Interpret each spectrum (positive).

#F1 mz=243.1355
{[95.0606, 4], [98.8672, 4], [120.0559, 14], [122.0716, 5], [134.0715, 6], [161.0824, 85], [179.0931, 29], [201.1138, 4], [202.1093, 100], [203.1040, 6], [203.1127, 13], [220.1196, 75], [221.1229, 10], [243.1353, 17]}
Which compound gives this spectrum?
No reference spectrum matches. No confident formula. Elutes at 0.5 min.

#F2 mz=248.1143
{[95.0604, 6] C5H7N2+, [137.0827, 51] C6H9N4+, [161.0823, 100] C8H9N4+ loss of C3H5NO2, [162.0855, 11], [163.0982, 4], [165.0774, 9] C7H9N4O+ loss of C4H5NO, [165.1131, 4] C8H13N4+ loss of C3HNO2, [166.0805, 4], [179.0931, 73] C8H11N4O+ loss of C3H3NO, [180.0971, 4], [202.1095, 10] C10H12N5+ loss of CH2O2, [205.1201, 6], [207.0882, 13] C9H11N4O2+ loss of C2H3N, [220.1196, 27] C10H14N5O+ loss of CO}
Which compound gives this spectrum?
Ion formula probably C11H14N5O2+. Confidence 0.61. Elutes at 0.6 min.

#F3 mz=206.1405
{[56.0500, 27] C3H6N+, [95.0605, 28] C5H7N2+, [97.0761, 27] C5H9N2+, [112.0871, 29] C5H10N3+ loss of C5H6N2, [122.0716, 66] C6H8N3+ loss of C4H8N2, [123.0919, 27] C7H11N2+ loss of C3H5N3, [124.0873, 35] C6H10N3+ loss of C4H6N2, [137.0826, 100] C6H9N4+ loss of C4H7N, [163.0981, 50] C8H11N4+ loss of C2H5N, [164.0933, 35] C7H10N5+ loss of C3H6, [165.1140, 30] C8H13N4+ loss of C2H3N, [179.0931, 53], [188.1064, 61] C10H12N4+•, [206.1404, 48] C10H16N5+ (precursor)}
Best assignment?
Ion formula probably C10H16N5+. Confidence 0.68. Elutes at 0.5 min.

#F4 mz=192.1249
{[108.0559, 23] C5H6N3+ loss of C4H8N2, [109.0762, 22] C6H9N2+ loss of C3H5N3, [110.0715, 36] C5H8N3+ loss of C4H6N2, [111.0919, 20] C6H11N2+ loss of C3H3N3, [112.0870, 28] C5H10N3+ loss of C4H4N2, [122.0715, 20] C6H8N3+ loss of C3H6N2, [134.0715, 22] C7H8N3+ loss of C2H6N2, [136.0876, 21] C7H10N3+ loss of C2H4N2, [149.0825, 100] C7H9N4+ loss of C2H5N, [150.0851, 20], [150.1031, 23] C8H12N3+ loss of CH2N2, [151.0982, 56] C7H11N4+ loss of C2H3N, [175.0986, 24] C9H11N4+ loss of NH3, [192.1250, 60] C9H14N5+ (precursor)}
Best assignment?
Ion formula probably C9H14N5+. Confidence 0.88. Elutes at 0.4 min.

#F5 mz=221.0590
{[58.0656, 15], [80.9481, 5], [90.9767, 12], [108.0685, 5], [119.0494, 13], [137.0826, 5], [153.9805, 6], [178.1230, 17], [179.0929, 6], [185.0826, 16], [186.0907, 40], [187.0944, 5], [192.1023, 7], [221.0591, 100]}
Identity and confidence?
Ion formula probably C10H10ClN4+. Elutes at 0.3 min.

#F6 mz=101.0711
{[56.0500, 8] C3H6N+ loss of CH3NO, [58.0531, 2], [58.0657, 5] C3H8N+ loss of HNCO, [59.0609, 100] C2H7N2+ loss of C2H2O, [60.0449, 18] C2H6NO+ loss of C2H3N, [60.0642, 3], [72.0686, 2], [84.0810, 5], [101.0711, 7] C4H9N2O+ (precursor)}
Annotation?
C4H9N2O+; most likely C4H8N2O as [M+H]+. No structure assigned. Confidence 0.82. Elutes at 0.5 min.

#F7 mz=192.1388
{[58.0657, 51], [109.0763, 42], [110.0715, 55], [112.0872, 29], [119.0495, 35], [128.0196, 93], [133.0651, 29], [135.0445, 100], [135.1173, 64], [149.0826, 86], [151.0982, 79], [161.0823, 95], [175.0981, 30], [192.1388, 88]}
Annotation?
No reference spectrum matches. No confident formula. Precursor loses C3H9N to 133.0651. Elutes at 0.3 min.

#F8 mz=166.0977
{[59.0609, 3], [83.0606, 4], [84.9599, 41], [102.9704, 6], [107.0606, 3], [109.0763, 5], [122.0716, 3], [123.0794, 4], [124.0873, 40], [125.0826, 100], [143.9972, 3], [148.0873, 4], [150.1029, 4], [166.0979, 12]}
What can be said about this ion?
Ion formula probably C8H12N3O+. May be an in-source fragment. Elutes at 0.3 min.
